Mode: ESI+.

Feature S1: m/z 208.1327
ms2 = [(208.1332,100,"precursor"),(121.0644,71,"C8H9O+ (loss of C4H9NO)"),(138.0907,51,"C8H12NO+ (loss of C4H6O)"),(122.0651,6),(139.1013,6),(93.0739,5),(105.0326,5,"C7H5O+ (loss of C5H13NO)"),(91.0451,4),(121.0127,3),(191.1193,3),(139.0739,3),(181.0942,3),(163.1142,2),(160.0908,2),(189.1283,2),(189.0695,2),(189.0452,2),(138.0374,2),(179.0653,2),(101.0571,2),(151.1171,2),(133.0801,2),(94.0686,2),(135.0860,2),(163.1477,2),(173.9987,2),(190.0859,1)]
Assignment: Ion formula C12H18NO2+; adduct and structure open. A better scan would help confirm this. (p = 0.91). Elutes at 173 s.

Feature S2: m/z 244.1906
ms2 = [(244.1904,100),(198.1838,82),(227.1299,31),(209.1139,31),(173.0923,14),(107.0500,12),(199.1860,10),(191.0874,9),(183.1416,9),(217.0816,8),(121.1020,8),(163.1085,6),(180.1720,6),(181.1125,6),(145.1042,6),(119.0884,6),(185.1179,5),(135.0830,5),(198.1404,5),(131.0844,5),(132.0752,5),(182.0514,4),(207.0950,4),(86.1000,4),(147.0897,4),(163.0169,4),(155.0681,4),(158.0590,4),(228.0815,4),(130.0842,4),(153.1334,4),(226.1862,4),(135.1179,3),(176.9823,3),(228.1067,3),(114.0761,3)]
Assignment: Ion formula probably C13H26NO3+. Elutes at 190 s.

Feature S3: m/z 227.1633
ms2 = [(209.1526,100,"C13H21O2+ (loss of H2O)"),(227.1644,94,"precursor"),(127.1121,37,"C8H15O+ (loss of C5H8O2)"),(210.1578,21),(109.1018,20,"C8H13+ (loss of C5H10O3)"),(209.1128,18),(151.1120,16,"C10H15O+ (loss of C3H8O2)"),(99.0439,13,"C5H7O2+ (loss of C8H16O)"),(169.1196,12),(125.0934,10),(191.1412,8,"C13H19O+ (loss of 2 H2O)"),(191.1311,8),(127.0864,7),(149.1328,7,"C11H17+ (loss of C2H6O3)"),(173.1301,6),(128.1113,6),(155.0999,4),(99.0751,4),(119.0801,4),(110.1068,3),(134.0978,3),(211.0978,3),(93.0615,3),(138.0628,3),(149.0604,3),(95.0886,3),(160.9834,3),(165.1294,3),(167.0939,3),(98.1088,3),(168.0607,3),(123.0354,3),(97.1026,3),(124.0885,3),(153.0981,3),(203.0487,3)]
Assignment: Ion formula probably C13H23O3+. (p = 0.81). Elutes at 178 s.

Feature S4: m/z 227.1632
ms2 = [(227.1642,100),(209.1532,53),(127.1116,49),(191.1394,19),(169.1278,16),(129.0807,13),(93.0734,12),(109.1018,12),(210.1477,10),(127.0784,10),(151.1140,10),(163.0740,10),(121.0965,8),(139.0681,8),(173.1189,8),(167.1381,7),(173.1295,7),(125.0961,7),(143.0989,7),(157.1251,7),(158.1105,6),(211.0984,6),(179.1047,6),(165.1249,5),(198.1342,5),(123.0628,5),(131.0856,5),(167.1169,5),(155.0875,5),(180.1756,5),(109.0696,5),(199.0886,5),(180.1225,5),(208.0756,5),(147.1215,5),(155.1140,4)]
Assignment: Ion formula C13H23O3+; adduct and structure open. Elutes at 176 s.

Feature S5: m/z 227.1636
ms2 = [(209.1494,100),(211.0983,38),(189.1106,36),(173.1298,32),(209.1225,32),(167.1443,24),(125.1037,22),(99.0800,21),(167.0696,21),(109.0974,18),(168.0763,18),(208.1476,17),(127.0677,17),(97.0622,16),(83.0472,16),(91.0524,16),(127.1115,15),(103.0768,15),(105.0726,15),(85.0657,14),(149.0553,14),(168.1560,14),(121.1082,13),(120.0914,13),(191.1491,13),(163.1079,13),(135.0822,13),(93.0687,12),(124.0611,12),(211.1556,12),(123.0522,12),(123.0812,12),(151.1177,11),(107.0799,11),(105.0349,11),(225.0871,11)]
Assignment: Ion formula probably C13H23O3+. Elutes at 180 s.

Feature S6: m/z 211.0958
ms2 = [(149.0588,100,"C9H9O2+ (loss of C2H6O2)"),(105.0359,14),(193.1076,12),(95.0867,7,"C7H11+ (loss of C4H4O4)"),(109.1030,7,"C8H13+ (loss of C3H2O4)"),(193.0533,6),(195.1348,6),(183.0020,5),(177.0841,5),(183.0680,5),(149.0064,5),(154.0780,5),(195.1050,4),(150.0638,4),(193.0826,4),(141.0770,4),(123.0863,3)]
Assignment: Likely 2-(2-Hydroxyethoxy)ethyl benzoate, O=C(OCCOCCO)c1ccccc1 (C11H14O4, [M+H]+). Class: Benzene and substituted derivatives. A better scan would help confirm this. (p = 0.76). Elutes at 173 s.
Possible structures for C11H14O4 [M+H]+ (probability): 2-(2-Hydroxyethoxy)ethyl benzoate, O=C(OCCOCCO)c1ccccc1: 0.76; not listed: 0.24

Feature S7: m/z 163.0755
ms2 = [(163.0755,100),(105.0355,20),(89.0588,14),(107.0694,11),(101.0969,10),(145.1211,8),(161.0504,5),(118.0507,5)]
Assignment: Ion formula probably C10H11O2+. A better scan would help confirm this. Elutes at 173 s.

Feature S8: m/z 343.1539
ms2 = [(163.0751,100,"C10H11O2+ (loss of C10H12O3)"),(341.1565,37),(164.0777,10),(341.1974,6),(105.0299,4),(181.0565,4),(341.2564,3),(89.0653,3),(341.0935,3),(121.0855,3),(209.9781,3),(185.1158,3),(236.1186,3),(143.0610,2),(205.1223,2),(165.0837,2),(239.1479,2),(157.0559,2),(245.0710,2),(257.1086,2),(326.2398,2),(272.1878,2),(134.0835,2),(174.1052,2),(225.1476,2),(289.1389,2),(299.2783,2),(324.2343,2),(100.0474,2),(106.0256,2),(325.1122,2),(219.1418,2),(243.1723,2),(154.1194,2),(239.1777,2),(244.1609,2)]
Assignment: Likely Di(propylene glycol) dibenzoate, CC(COCC(C)OC(=O)c1ccccc1)OC(=O)c1ccccc1 (C20H22O5, [M+H]+). (p = 0.83). Elutes at 185 s.
Possible structures for C20H22O5 [M+H]+ (probability): Di(propylene glycol) dibenzoate, CC(COCC(C)OC(=O)c1ccccc1)OC(=O)c1ccccc1: 0.83; 2-(2-benzoyloxypropoxy)propyl benzoate, CC(COC(=O)c1ccccc1)OCC(C)OC(=O)c1ccccc1: 0.05; not listed: 0.12

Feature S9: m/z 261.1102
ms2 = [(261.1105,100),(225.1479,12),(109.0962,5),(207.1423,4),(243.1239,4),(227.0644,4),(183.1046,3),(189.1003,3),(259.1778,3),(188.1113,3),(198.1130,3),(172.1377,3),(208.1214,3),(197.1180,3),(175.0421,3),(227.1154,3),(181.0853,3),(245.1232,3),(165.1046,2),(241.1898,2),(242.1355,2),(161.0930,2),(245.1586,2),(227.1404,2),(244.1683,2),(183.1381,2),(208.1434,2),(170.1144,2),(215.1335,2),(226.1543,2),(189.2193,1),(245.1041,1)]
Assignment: Ion formula probably C13H18NaO4+. Another ion of the same compound would help confirm this. Elutes at 184 s.

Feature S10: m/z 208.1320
ms2 = [(190.1220,100,"C12H16NO+ (loss of H2O)"),(120.0827,31),(191.1280,18),(138.0968,16),(208.1356,15,"precursor"),(191.1579,11),(99.0490,9),(192.0776,9),(167.1371,9),(149.1020,9),(133.1043,9),(153.0733,8),(179.1100,8),(189.0869,8),(155.1056,7,"C9H15O2+ (loss of C3H3N)"),(135.0811,6,"C9H11O+ (loss of C3H7NO)"),(121.0644,6,"C8H9O+ (loss of C4H9NO)"),(133.0307,6),(149.1369,5),(181.1675,5)]
Assignment: Ion formula C12H18NO2+; adduct and structure open. A better scan would help confirm this. (p = 0.97). Elutes at 176 s.

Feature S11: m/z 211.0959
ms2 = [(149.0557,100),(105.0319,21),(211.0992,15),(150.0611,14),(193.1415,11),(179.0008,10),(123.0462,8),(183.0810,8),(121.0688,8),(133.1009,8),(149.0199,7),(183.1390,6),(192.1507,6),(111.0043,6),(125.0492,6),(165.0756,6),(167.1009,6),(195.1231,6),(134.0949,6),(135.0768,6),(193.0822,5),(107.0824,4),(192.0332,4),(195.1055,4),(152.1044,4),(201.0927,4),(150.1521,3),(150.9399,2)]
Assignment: Ion formula C11H15O4+; adduct and structure open. A better scan would help confirm this. Much of the strong signal is not assigned to this ion. Elutes at 177 s.

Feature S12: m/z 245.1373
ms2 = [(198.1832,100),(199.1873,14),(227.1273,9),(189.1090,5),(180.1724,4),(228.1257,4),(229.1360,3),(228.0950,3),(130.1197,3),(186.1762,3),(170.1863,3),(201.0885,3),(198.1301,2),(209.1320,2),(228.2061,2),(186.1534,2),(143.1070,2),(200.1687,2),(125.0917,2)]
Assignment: Ion formula probably C12H21O5+. A better scan would help confirm this. Elutes at 181 s.

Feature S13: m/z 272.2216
ms2 = [(272.2194,100,"precursor"),(184.1313,14,"C10H18NO2+ (loss of C5H12O)"),(254.2114,12,"C15H28NO2+ (loss of H2O)"),(172.1339,4,"C9H18NO2+ (loss of C6H12O)"),(166.1196,3),(270.1279,3),(185.1298,3),(95.0763,2),(202.1437,2,"C10H20NO3+ (loss of C5H10)"),(145.0513,2),(138.0896,1),(167.0987,1),(166.0823,1),(209.0521,1),(171.0503,1),(224.1017,1),(256.2338,1),(212.1960,1),(190.1121,1),(99.0493,1),(121.1022,1,"C9H13+ (loss of C6H17NO3)"),(219.1402,1),(255.2027,1),(149.0663,1),(207.1394,1),(214.1439,1,"C11H20NO3+ (loss of C4H10)"),(196.0454,1),(236.1857,1),(195.0903,1),(203.0110,1),(125.0620,1),(214.1769,1),(254.1699,1),(144.0354,1),(223.1632,1),(267.0671,1)]
Assignment: Ion formula probably C15H30NO3+. (p = 0.78). Elutes at 190 s.

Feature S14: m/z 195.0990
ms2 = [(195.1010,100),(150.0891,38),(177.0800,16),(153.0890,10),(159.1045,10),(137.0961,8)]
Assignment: Ion formula probably C11H15O3+. A better scan would help confirm this. Elutes at 184 s.

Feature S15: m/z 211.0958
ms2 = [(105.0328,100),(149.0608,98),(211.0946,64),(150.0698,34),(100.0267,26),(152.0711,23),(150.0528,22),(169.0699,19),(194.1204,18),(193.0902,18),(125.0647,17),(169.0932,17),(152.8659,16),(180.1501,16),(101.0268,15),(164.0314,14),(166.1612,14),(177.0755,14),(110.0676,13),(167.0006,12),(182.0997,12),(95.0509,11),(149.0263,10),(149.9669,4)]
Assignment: Ion formula probably C9H16NaO4+. Another ion of the same compound would help confirm this. Elutes at 183 s.

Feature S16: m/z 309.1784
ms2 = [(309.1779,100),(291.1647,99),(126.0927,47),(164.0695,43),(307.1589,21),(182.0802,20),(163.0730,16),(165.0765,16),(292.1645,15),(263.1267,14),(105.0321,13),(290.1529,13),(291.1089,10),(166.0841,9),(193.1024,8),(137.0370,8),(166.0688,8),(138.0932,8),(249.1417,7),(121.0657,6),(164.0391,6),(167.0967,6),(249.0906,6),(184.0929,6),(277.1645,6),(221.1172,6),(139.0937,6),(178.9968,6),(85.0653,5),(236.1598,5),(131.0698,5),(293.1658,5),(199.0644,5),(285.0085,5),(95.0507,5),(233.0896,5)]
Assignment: Small ions: 138.0932 C8H12NO+, 95.0507 C6H7O+. Formula candidates: C11H25N4O6+ (77% of fragment height). Elutes at 179 s.

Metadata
Source: Homo sapiens
MS platform: maXis
Study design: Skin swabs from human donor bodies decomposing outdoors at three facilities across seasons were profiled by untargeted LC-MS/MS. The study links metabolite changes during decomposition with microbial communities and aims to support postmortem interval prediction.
Extract: 80% methanol
Treatment: decomposition of donor body outdoors
Material: skin swab
Clinical group: deceased
Method: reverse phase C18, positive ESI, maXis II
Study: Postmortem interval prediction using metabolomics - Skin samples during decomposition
